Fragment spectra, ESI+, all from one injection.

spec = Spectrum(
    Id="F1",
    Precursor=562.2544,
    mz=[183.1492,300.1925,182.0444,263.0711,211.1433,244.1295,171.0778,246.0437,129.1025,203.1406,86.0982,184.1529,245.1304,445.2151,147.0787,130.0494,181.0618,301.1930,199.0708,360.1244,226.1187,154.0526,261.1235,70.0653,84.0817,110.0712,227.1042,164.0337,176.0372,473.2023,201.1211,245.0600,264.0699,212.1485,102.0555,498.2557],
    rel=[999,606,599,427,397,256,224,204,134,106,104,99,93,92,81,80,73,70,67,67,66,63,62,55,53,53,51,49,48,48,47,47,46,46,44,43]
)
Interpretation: Best ion formula, uncertain: C23H40N5O9S+. Confidence 0.63. It comes off at 120 s.
Peak assignments: 498.2557: C22H36N5O8+ loss of CH4OS | 300.1925: C14H26N3O4+ | 264.0699: C13H14NO3S+ | 261.1235: C14H17N2O3+ | 244.1295: C10H18N3O4+ | 227.1042: C10H15N2O4+ | 226.1187: C10H16N3O3+ | 211.1433: C9H17N5O+• | 199.0708: C8H11N2O4+ | 183.1492: C10H19N2O+ | 182.0444: C8H8NO4+ | 181.0618: C8H9N2O3+ | 171.0778: C7H11N2O3+ | 164.0337: C8H6NO3+ | 130.0494: C5H8NO3+ | 129.1025: C6H13N2O+ | 110.0712: C5H8N3+ | 102.0555: C4H8NO2+ | 84.0817: C5H10N+ | 70.0653: C4H8N+

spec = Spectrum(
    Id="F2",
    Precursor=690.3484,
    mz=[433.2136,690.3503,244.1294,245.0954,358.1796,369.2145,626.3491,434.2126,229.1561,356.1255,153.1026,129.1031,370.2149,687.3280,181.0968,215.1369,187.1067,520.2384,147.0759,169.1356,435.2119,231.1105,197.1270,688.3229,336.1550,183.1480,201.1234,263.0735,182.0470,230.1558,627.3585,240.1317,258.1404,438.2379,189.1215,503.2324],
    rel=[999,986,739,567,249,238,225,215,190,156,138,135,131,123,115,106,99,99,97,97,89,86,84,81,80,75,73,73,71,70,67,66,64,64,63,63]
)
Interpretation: Low-mass fragments fit 153.1026 C8H13N2O+, 147.0759 C5H11N2O3+, 129.1031 C6H13N2O+. No formula scored well. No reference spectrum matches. It comes off at 119 s.

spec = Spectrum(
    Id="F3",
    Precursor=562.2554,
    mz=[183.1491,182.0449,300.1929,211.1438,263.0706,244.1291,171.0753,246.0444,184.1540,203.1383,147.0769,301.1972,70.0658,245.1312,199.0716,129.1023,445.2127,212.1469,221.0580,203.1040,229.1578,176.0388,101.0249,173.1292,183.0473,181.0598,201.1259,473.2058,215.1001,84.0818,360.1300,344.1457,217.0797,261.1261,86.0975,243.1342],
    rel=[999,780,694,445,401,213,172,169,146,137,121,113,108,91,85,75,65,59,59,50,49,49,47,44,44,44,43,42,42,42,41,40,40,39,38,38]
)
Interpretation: Best ion formula, uncertain: C23H40N5O9S+. Confidence 0.63. It comes off at 116 s.
Peak assignments: 473.2058: C20H33N4O7S+ loss of C3H7NO2 | 445.2127: C19H33N4O6S+ loss of C4H7NO3 | 360.1300: C15H22NO9+ | 344.1457: C14H22N3O7+ | 300.1929: C14H26N3O4+ | 244.1291: C10H18N3O4+ | 215.1001: C4H15N4O6+ | 211.1438: C11H19N2O2+ | 203.1040: C8H15N2O4+ | 199.0716: C8H11N2O4+ | 183.1491: C10H19N2O+ | 182.0449: C8H8NO4+ | 176.0388: C6H10NO3S+ | 173.1292: C8H17N2O2+ | 171.0753: C5H9N5O2+• | 147.0769: C5H11N2O3+ | 129.1023: C6H13N2O+ | 84.0818: C5H10N+ | 70.0658: C4H8N+

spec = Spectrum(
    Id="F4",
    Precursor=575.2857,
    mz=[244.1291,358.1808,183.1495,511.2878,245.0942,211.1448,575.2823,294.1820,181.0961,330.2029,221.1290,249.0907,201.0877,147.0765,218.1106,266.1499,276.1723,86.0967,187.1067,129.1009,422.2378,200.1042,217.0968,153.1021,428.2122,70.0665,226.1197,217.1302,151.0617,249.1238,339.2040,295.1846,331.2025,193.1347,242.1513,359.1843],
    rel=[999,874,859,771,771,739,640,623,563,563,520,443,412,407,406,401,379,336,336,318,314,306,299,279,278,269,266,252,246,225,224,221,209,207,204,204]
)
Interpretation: Low-mass fragments fit 147.0765 C5H11N2O3+, 86.0967 C5H12N+. No formula scored well. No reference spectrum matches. It comes off at 119 s.

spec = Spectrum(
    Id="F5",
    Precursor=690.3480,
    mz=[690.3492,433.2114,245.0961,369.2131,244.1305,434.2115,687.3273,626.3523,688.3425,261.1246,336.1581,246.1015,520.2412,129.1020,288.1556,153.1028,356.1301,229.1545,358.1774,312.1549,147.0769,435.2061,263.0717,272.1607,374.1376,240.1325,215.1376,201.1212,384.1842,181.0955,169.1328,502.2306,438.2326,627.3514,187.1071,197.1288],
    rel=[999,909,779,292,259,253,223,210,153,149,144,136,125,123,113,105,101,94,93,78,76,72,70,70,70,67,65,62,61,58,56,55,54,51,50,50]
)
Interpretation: Low-mass fragments fit 153.1028 C8H13N2O+, 147.0769 C5H11N2O3+. No formula scored well. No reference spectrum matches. It comes off at 114 s.

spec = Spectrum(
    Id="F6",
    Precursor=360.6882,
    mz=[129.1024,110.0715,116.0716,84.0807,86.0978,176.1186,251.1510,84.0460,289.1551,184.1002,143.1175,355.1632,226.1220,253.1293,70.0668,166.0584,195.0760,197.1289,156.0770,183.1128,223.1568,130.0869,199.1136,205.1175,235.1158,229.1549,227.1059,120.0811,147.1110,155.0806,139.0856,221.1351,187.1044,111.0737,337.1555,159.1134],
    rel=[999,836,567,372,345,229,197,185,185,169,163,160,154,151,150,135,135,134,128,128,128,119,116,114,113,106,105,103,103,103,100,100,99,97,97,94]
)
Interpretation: Low-mass fragments fit 159.1134 C7H15N2O2+, 156.0770 C6H10N3O2+, 130.0869 C6H12NO2+, 120.0811 C8H10N+, 116.0716 C5H10NO2+, 110.0715 C5H8N3+, 84.0807 C5H10N+. No formula scored well. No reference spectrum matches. It comes off at 117 s.

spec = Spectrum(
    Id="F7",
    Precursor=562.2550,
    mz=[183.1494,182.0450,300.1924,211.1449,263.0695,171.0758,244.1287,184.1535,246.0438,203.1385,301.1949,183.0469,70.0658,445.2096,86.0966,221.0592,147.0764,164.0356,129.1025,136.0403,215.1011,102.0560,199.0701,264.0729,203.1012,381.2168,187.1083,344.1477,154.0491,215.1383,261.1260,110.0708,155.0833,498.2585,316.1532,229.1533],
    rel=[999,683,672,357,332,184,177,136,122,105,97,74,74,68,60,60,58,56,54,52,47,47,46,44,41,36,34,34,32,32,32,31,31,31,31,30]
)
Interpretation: Best ion formula, uncertain: C23H40N5O9S+. Confidence 0.63. It comes off at 117 s.
Peak assignments: 445.2096: C22H29N4O6+ loss of CH11NO3S | 300.1924: C14H26N3O4+ | 211.1449: C11H19N2O2+ | 183.1494: C10H19N2O+ | 182.0450: C8H8NO4+ | 147.0764: C5H11N2O3+ | 136.0403: C7H6NO2+ | 129.1025: C6H13N2O+ | 102.0560: C4H8NO2+ | 86.0966: C5H12N+ | 70.0658: C4H8N+

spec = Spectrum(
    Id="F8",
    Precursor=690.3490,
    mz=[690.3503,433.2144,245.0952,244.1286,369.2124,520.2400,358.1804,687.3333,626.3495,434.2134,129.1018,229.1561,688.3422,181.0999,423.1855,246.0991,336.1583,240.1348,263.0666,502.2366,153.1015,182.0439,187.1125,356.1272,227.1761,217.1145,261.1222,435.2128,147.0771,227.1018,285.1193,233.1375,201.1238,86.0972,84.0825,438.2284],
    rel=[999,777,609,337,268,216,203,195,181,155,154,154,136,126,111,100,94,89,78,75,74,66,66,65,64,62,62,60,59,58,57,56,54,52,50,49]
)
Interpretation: Low-mass fragments fit 86.0972 C5H12N+. No formula scored well. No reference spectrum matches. It comes off at 113 s.

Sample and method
Organism: Escherichia coli
Mass spectrometer: impact HD
Preparation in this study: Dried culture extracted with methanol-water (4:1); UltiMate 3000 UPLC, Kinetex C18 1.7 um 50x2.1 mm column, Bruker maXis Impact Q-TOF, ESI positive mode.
This injection: genotype: carries pCap05 vector with Akkermansia BGC; strain: BL21; extract: methanol-water (4:1)
Data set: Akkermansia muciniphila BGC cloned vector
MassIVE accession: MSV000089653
